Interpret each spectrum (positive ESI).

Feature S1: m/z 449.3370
> 95.0858=75 = C7H11+
> 97.1016=48 = C7H13+
> 105.0704=30 = C8H9+
> 109.1012=88 = C8H13+
> 121.1019=26 = C9H13+
> 123.1171=100 = C9H15+
> 151.1482=33 = C11H19+
> 164.1064=52 = C10H14NO+
> 284.2672=32
> 329.3216=36 = C24H41+ (loss of C2H4N2O4)
Assignment: Best ion formula, uncertain: C26H45N2O4+. Elutes at 40.3 min.

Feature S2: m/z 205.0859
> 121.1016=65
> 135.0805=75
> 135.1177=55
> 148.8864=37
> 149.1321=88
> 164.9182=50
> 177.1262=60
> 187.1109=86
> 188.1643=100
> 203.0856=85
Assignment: Best ion formula, uncertain: C12H13O3+. This scan alone may not settle the call. Elutes at 40.5 min.

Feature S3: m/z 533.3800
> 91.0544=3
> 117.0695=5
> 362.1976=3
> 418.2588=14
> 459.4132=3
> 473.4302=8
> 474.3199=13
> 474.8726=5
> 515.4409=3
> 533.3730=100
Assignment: Low-mass fragments fit 117.0695 C9H9+, 91.0544 C7H7+. Often a marker: 91.0544 (benzyl or tropylium); isomers are possible. Elutes at 40.6 min.

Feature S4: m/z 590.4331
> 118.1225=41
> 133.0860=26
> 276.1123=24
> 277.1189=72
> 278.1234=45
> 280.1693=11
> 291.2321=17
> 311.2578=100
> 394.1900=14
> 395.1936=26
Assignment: Low-mass fragments fit 133.0860 C6H13O3+, 118.1225 C6H16NO+. Often a marker: 133.0860 (polyethylene glycol unit); isomers are possible. Elutes at 40.7 min.

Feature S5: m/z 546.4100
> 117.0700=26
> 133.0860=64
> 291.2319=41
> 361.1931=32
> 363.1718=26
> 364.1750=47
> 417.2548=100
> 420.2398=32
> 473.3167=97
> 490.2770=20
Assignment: Low-mass fragments fit 133.0860 C6H13O3+, 117.0700 C9H9+. Often a marker: 133.0860 (polyethylene glycol unit); isomers are possible. Elutes at 40.8 min.

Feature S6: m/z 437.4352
> 95.0857=49 = C7H11+
> 97.1013=72 = C7H13+
> 109.1013=100 = C8H13+
> 111.1170=81 = C8H15+
> 123.1169=74 = C9H15+
> 125.1325=35 = C9H17+
> 137.1325=48 = C10H17+
> 151.1482=63 = C11H19+
> 165.1639=19 = C12H21+
> 353.1539=22
Assignment: C29H57O2+; most likely C29H56O2 as [M+H]+. No structure assigned. Elutes at 40.9 min.

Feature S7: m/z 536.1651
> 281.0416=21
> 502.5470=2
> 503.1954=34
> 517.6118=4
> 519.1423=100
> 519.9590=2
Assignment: Reads as siloxane background ion. This scan alone may not settle the call. Elutes at 41.0 min.

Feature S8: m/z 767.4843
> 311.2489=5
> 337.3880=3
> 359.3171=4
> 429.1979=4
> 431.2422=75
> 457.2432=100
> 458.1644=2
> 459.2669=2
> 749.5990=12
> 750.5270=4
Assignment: Best ion formula, uncertain: C40H73NaO10P+. This scan alone may not settle the call. Elutes at 41.1 min.

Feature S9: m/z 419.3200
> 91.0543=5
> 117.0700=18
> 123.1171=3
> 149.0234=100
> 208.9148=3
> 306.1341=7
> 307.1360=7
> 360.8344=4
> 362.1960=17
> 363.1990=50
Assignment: Low-mass fragments fit 117.0700 C9H9+, 91.0543 C7H7+. Elutes at 41.1 min.

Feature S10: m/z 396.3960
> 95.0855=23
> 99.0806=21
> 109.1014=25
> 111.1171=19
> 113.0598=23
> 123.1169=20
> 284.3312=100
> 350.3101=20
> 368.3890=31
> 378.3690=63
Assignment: Low-mass fragments fit 123.1169 C9H15+, 113.0598 C6H9O2+, 111.1171 C8H15+, 109.1014 C8H13+, 99.0806 C6H11O+, 95.0855 C7H11+. Elutes at 41.1 min.

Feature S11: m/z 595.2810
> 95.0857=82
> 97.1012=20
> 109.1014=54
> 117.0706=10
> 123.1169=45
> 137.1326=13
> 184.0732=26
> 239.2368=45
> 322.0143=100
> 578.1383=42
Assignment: Low-mass fragments fit 137.1326 C10H17+, 123.1169 C9H15+, 117.0706 C9H9+, 109.1014 C8H13+, 97.1012 C7H13+, 95.0857 C7H11+. Candidate ion formulas, none certain: C36H39N2O6+ (74% of fragment height). Elutes at 41.1 min.

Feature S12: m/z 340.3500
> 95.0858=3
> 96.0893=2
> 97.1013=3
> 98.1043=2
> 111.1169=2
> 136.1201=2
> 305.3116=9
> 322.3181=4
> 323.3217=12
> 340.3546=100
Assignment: Low-mass fragments fit 111.1169 C8H15+, 97.1013 C7H13+, 95.0858 C7H11+. Elutes at 41.2 min.

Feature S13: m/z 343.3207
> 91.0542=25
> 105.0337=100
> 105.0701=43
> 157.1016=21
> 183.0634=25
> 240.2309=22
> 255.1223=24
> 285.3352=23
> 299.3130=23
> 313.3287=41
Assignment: Best ion formula, uncertain: C21H43O3+. Elutes at 41.3 min.

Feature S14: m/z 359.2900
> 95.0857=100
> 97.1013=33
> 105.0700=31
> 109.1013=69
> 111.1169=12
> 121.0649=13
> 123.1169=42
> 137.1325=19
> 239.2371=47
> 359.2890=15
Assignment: Low-mass fragments fit 137.1325 C10H17+, 123.1169 C9H15+, 121.0649 C8H9O+, 111.1169 C8H15+, 109.1013 C8H13+, 105.0700 C8H9+, 97.1013 C7H13+, 95.0857 C7H11+. Elutes at 41.4 min.

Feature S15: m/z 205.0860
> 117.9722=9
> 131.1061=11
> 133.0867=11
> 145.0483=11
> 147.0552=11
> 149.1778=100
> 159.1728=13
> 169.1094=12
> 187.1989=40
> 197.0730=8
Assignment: Best ion formula, uncertain: C12H13O3+. This scan alone may not settle the call. Some main peaks are unassigned, so the spectrum may be mixed. Elutes at 41.5 min.

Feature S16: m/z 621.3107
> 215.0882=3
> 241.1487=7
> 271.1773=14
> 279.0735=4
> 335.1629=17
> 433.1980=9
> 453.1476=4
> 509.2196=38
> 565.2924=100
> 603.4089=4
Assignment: Composition C33H51O7P2+; not identified further. This scan alone may not settle the call. Some main peaks are unassigned, so the spectrum may be mixed. Elutes at 41.8 min.

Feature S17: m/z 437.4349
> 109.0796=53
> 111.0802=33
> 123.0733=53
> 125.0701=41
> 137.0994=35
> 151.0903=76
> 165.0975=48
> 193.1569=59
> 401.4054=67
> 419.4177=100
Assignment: Composition C29H57O2+; not identified further. This scan alone may not settle the call. Some main peaks are unassigned, so the spectrum may be mixed. Elutes at 41.9 min.

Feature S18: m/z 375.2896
> 95.0857=14 = C7H11+
> 105.0336=48 = C7H5O+
> 109.1012=11 = C8H13+
> 119.0495=6 = C8H7O+
> 123.1169=8 = C9H15+
> 137.0595=5 = C8H9O2+
> 137.1334=4 = C10H17+
> 319.1096=16
> 357.3358=6
> 375.2884=100 = C24H39O3+ (precursor)
Assignment: Best ion formula, uncertain: C24H39O3+. Elutes at 42.0 min.

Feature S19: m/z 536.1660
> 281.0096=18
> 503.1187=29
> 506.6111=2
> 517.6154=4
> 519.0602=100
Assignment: Reads as siloxane background ion. This scan alone may not settle the call. Elutes at 42.0 min.

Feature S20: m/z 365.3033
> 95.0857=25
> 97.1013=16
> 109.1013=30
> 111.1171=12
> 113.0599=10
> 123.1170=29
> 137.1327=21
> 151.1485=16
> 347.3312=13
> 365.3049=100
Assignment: Low-mass fragments fit 151.1485 C11H19+, 137.1327 C10H17+, 123.1170 C9H15+, 113.0599 C6H9O2+, 111.1171 C8H15+, 109.1013 C8H13+, 97.1013 C7H13+, 95.0857 C7H11+. Elutes at 42.0 min.

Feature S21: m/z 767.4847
> 120.9662=92
> 309.2427=37 = C19H33O3+
> 311.2582=100 = C19H35O3+
> 337.2739=90 = C21H37O3+
> 339.2898=42 = C21H39O3+
> 359.2561=25 = C21H36NaO3+
> 429.2017=45 = C19H35NaO7P+
> 431.2175=94 = C19H37NaO7P+
> 457.2328=97 = C21H39NaO7P+
> 459.2486=27 = C21H41NaO7P+
Assignment: C40H73NaO10P+; most likely C40H73O10P as [M+Na]+. No structure assigned. Class: Glycerophospholipids. Elutes at 42.1 min.

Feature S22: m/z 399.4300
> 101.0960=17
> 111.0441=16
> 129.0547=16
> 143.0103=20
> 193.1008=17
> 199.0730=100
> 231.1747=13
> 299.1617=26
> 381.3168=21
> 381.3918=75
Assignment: Low-mass fragments fit 111.0441 C6H7O2+. Elutes at 42.2 min.

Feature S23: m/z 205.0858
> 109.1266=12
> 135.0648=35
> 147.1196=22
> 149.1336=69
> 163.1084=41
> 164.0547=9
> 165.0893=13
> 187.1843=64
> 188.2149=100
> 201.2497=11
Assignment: Best ion formula, uncertain: C12H13O3+. This scan alone may not settle the call. Some main peaks are unassigned, so the spectrum may be mixed. Elutes at 42.6 min.

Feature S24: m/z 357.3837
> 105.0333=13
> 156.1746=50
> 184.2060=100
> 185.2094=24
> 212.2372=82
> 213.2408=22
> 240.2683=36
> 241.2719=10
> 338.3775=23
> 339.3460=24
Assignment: Low-mass fragments fit 156.1746 C10H22N+. Candidate ion formulas, none certain: C22H49N2O+ (60% of fragment height). Elutes at 42.6 min.

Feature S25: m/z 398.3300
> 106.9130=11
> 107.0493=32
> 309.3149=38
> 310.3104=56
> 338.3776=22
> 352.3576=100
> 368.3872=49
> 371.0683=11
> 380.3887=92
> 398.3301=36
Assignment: Low-mass fragments fit 107.0493 C7H7O+. Elutes at 42.7 min.

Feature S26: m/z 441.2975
> 95.0859=2 = C7H11+
> 109.1015=2 = C8H13+
> 111.0447=2 = C6H7O2+
> 123.1170=2 = C9H15+
> 141.1274=3 = C9H17O+
> 171.0053=5
> 189.0155=3 = C8H6NaO4+
> 315.1567=27 = C17H24NaO4+ (loss of C9H18)
> 315.1954=9 = C20H27O3+ (loss of C6H15NaO)
> 441.2972=100 = C26H42NaO4+ (precursor)
Assignment: Likely Diisononyl phthalate, CC(C)CCCCCCOC(=O)c1ccccc1C(=O)OCCCCCCC(C)C or a close isomer (C26H42O4, [M+Na]+). Class: Benzene and substituted derivatives. Elutes at 42.7 min.
Candidates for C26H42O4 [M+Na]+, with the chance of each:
- Diisononyl phthalate, CC(C)CCCCCCOC(=O)c1ccccc1C(=O)OCCCCCCC(C)C: 81%
- Dinonyl phthalate, CCCCCCCCCOC(=O)c1ccccc1C(=O)OCCCCCCCCC: 6%
- Bis(3,5,5-trimethylhexyl) phthalate, CC(CCOC(=O)c1ccccc1C(=O)OCCC(C)CC(C)(C)C)CC(C)(C)C: 5%
- something else: 8%

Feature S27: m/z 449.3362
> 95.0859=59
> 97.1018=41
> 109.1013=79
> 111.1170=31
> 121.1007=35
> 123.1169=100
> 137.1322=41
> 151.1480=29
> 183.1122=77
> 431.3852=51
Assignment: Low-mass fragments fit 151.1480 C11H19+, 137.1322 C10H17+, 123.1169 C9H15+, 121.1007 C9H13+, 111.1170 C8H15+, 109.1013 C8H13+, 97.1018 C7H13+, 95.0859 C7H11+. Candidate ion formulas, none certain: C26H45N2O4+ (75% of fragment height). Elutes at 42.8 min.

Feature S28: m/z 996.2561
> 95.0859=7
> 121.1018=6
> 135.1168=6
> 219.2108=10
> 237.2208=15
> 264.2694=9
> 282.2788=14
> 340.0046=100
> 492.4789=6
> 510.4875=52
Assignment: Low-mass fragments fit 135.1168 C10H15+, 121.1018 C9H13+, 95.0859 C7H11+. Elutes at 42.8 min.

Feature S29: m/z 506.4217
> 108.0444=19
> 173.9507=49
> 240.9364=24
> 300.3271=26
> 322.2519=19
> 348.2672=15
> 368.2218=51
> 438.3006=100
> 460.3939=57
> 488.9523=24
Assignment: Not annotated. Elutes at 43.0 min.

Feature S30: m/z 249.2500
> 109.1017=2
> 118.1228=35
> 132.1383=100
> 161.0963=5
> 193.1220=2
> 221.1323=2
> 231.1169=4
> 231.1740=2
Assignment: Unassigned. Elutes at 43.0 min.

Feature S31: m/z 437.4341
> 95.0856=48 = C7H11+
> 97.1013=74 = C7H13+
> 109.1012=100 = C8H13+
> 111.1169=80 = C8H15+
> 123.1168=72 = C9H15+
> 125.1325=35 = C9H17+
> 137.1324=44 = C10H17+
> 149.1325=17 = C11H17+
> 151.1481=57 = C11H19+
> 165.1638=19 = C12H21+
Assignment: C29H57O2+; most likely C29H56O2 as [M+H]+. No structure assigned. Elutes at 43.1 min.

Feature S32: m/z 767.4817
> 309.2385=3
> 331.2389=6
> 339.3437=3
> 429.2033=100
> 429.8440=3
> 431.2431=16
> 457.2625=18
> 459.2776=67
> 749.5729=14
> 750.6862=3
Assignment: Best ion formula, uncertain: C40H73NaO10P+. Elutes at 43.1 min.

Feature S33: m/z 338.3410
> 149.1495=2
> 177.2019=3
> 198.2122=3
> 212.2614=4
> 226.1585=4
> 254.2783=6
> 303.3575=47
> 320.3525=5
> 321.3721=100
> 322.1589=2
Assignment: Composition C22H44NO+; not identified further. This scan alone may not settle the call. Some main peaks are unassigned, so the spectrum may be mixed. Elutes at 43.1 min.

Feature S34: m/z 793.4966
> 120.9661=49
> 184.0734=9
> 195.0028=8 = C3H9NaO6P+
> 311.2579=13 = C19H35O3+
> 337.2737=100 = C21H37O3+
> 359.2558=27 = C21H36NaO3+
> 363.2894=12 = C23H39O3+
> 431.2169=10 = C19H37NaO7P+
> 457.2323=85 = C21H39NaO7P+
> 483.2475=10 = C23H41NaO7P+
Assignment: Best ion formula, uncertain: C42H75NaO10P+. Elutes at 43.3 min.

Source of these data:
Organism: Homo sapiens
Acquired on: LTQ Orbitrap Velos
Method: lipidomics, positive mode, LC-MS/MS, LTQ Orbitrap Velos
Material: primary human airway epithelial cells
Extract: MPLEx chloroform/methanol, lipid phase
Treatment: mock infection
Time: 36 h
Title: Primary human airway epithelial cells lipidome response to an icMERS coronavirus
